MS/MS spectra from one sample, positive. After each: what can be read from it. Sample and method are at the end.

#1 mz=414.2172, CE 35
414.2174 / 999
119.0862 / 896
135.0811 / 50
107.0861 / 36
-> Tentatively CC(C)(C)C(=O)Nc1cc(NC(=O)C(C)(C)C)cc(NC(=O)C(C)(C)C)c1 (C21H33N3O3, [M+K]+). Another ion of the same compound would help confirm this. Elutes at 65 s.
Fragment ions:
- 107.0861 C8H11+
- 119.0862 C9H11+
- 135.0811 C9H11O+
- 414.2174 C21H33KN3O3+ precursor

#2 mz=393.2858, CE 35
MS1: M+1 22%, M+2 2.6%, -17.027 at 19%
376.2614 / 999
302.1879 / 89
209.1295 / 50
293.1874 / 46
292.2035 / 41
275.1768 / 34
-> Tentatively CC(C)(C)C(=O)Nc1cc(NC(=O)C(C)(C)C)cc(NC(=O)C(C)(C)C)c1 (C21H33N3O3, [M+NH4]+). Class: Benzene and substituted derivatives. Elutes at 65 s.
Ranked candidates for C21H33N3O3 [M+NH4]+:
- CC(C)(C)C(=O)Nc1cc(NC(=O)C(C)(C)C)cc(NC(=O)C(C)(C)C)c1 0.66
- N-[3,5-bis(2-methylbutanoylamino)phenyl]-2-methylbutanamide, CCC(C)C(=O)Nc1cc(NC(=O)C(C)CC)cc(NC(=O)C(C)CC)c1 0.05
- other 0.29
Fragment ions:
- 209.1295 C11H17N2O2+ loss of C10H20N2O
- 292.2035 C16H26N3O2+ loss of C5H11NO
- 293.1874 C16H25N2O3+ loss of C5H12N2
- 376.2614 C21H34N3O3+ loss of NH3

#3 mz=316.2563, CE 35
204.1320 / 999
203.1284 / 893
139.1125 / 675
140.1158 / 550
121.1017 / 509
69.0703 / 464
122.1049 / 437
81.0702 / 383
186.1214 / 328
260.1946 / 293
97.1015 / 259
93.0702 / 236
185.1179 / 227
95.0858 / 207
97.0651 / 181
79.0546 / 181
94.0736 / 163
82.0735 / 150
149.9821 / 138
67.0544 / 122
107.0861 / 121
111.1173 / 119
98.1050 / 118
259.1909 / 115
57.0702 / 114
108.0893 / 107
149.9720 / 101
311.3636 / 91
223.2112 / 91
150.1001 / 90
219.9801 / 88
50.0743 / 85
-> Composition C18H35O4+; not identified further. What was isolated is the M+1 isotope of that ion. The spectrum may be mixed. Elutes at 64 s.

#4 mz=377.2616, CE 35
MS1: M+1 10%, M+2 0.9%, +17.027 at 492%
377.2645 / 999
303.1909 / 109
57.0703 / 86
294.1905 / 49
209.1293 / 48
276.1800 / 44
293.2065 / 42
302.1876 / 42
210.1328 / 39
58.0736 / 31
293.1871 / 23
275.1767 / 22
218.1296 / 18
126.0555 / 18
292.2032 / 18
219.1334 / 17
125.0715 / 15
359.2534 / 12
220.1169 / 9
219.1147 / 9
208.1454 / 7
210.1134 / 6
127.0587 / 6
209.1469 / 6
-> Composition C21H34N3O3+; not identified further. What was isolated is the M+1 isotope of that ion. Elutes at 65 s.

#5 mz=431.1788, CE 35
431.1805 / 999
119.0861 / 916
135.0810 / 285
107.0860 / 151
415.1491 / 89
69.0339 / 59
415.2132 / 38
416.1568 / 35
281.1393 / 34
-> Tentatively CC(C)(C)c1ccc2oc(-c3ccc(-c4nc5cc(C(C)(C)C)ccc5o4)s3)nc2c1 (C26H26N2O2S, [M+H]+). Class: Benzoxazoles. A better scan would help confirm this. The spectrum may be mixed. Elutes at 64 s.
Ranked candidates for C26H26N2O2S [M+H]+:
- CC(C)(C)c1ccc2oc(-c3ccc(-c4nc5cc(C(C)(C)C)ccc5o4)s3)nc2c1 0.54
- CC1(C)CCN2CCC(C)(C)c3c2c1cc1cc(-c2nc4ccccc4s2)c(=O)oc31 0.04
- other 0.42
Fragment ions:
- 69.0339 C4H5O+
- 107.0860 C8H11+
- 119.0861 C9H11+
- 135.0810 C9H11O+
- 415.1491 C25H23N2O2S+ loss of CH4
- 431.1805 C26H27N2O2S+ precursor

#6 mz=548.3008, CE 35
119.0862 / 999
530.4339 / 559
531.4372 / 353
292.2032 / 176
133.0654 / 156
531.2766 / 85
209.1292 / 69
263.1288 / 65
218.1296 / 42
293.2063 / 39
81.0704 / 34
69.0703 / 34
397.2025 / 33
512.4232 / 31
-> Tentative composition C25H46N3O8S+. This spectrum alone may not be enough to confirm it. The spectrum may be mixed. Elutes at 63 s.
Ranked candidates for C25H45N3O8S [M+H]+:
- CCCCCCCCCCCCOC(=O)CCSCC(NC(=O)CCC(N)C(=O)O)C(=O)NCC(=O)O (in silico) 0.15
- other 0.85
Fragment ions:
- 119.0862 C9H11+
- 133.0654 C9H9O+
- 209.1292 C11H17N2O2+
- 218.1296 C12H16N3O+
- 263.1288 C15H19O4+
- 292.2032 C16H26N3O2+
- 531.2766 C25H43N2O8S+ loss of NH3

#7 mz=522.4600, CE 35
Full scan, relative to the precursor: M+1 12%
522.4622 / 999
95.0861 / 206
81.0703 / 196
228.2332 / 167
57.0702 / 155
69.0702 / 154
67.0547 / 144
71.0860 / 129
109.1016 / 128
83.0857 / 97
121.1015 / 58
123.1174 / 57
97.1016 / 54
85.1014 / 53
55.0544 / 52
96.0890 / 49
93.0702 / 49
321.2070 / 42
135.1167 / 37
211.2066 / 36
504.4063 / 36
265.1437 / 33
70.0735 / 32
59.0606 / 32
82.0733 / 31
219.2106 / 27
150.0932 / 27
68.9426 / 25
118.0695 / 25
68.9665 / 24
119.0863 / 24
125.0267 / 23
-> Tentative composition C33H61O4+. Elutes at 62 s.

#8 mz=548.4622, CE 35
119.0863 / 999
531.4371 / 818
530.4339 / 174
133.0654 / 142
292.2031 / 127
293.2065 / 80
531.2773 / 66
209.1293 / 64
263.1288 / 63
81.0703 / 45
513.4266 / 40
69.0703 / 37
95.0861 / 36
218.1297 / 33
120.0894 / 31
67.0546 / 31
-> C32H59N4O3+; most likely C32H55N3O3 as [M+NH4]+. No structure assigned. What was isolated is the M+1 isotope of that ion. The spectrum may be mixed. Elutes at 62 s.

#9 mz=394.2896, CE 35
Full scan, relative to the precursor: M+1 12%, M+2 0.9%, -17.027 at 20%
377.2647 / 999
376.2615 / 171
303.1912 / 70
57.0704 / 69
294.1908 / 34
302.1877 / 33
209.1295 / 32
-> Tentative composition C21H37N4O3+. What was isolated is the M+1 isotope of that ion. Elutes at 65 s.

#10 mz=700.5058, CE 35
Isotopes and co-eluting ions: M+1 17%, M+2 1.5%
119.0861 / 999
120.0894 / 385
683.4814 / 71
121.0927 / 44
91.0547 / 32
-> Tentative composition C42H68NO7+. What was isolated is the M+2 isotope of that ion. Elutes at 63 s.

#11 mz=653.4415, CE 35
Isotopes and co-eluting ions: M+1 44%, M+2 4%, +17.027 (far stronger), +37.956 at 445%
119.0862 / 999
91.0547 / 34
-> Tentative composition C40H61O7+. Another ion of the same compound would help confirm this. Elutes at 62 s.
Fragment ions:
- 119.0862 C9H11+

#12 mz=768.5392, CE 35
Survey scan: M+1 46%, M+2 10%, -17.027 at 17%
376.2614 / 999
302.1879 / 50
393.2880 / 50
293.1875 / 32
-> Tentatively CC(C)(C)C(=O)Nc1cc(NC(=O)C(C)(C)C)cc(NC(=O)C(C)(C)C)c1 (C21H33N3O3, [2M+NH4]+). Class: Benzene and substituted derivatives. Another ion of the same compound would help confirm this. Elutes at 66 s.
Fragment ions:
- 302.1879 C17H24N3O2+
- 376.2614 C21H34N3O3+
- 393.2880 C21H37N4O3+

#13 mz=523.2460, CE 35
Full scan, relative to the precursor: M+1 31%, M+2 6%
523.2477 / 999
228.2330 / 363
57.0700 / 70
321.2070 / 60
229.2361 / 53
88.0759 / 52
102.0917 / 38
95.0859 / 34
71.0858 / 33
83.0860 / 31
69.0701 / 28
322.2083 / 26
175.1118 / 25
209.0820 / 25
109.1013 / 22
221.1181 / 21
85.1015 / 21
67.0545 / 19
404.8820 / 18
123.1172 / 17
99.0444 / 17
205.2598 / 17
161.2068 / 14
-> Tentative composition C22H45KO9P+. Another ion of the same compound would help confirm this. Elutes at 65 s.

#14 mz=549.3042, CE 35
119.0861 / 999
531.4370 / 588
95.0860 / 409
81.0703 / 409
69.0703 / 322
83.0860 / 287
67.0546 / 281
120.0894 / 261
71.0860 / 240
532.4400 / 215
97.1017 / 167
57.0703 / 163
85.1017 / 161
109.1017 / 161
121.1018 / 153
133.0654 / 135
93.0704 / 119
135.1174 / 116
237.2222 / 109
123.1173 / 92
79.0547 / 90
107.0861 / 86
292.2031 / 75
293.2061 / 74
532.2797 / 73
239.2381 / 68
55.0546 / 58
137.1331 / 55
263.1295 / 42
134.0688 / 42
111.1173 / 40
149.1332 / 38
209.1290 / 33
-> Unassigned. The spectrum may be mixed. Elutes at 64 s.

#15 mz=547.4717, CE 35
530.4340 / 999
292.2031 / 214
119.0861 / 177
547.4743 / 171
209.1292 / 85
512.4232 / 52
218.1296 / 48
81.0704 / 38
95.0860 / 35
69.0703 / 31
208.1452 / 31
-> Composition C35H63O4+; not identified further. A better scan would help confirm this. The spectrum may be mixed. Elutes at 63 s.

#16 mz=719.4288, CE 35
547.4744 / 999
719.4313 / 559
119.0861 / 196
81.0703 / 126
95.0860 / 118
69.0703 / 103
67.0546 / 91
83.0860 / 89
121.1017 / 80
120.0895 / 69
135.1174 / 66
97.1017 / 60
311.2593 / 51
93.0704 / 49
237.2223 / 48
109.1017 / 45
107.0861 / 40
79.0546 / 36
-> Tentative composition C42H64KO7+. Another ion of the same compound would help confirm this. The spectrum may be mixed. Elutes at 62 s.

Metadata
Sample origin: Vibrio cholerae
Mass spectrometer: Thermo Fusion Orbitrap
Run details: material: bacterial cells; strain: N16961 background; method: hilic pos; sample source: Bacterial origin; factor: mutanat
Project: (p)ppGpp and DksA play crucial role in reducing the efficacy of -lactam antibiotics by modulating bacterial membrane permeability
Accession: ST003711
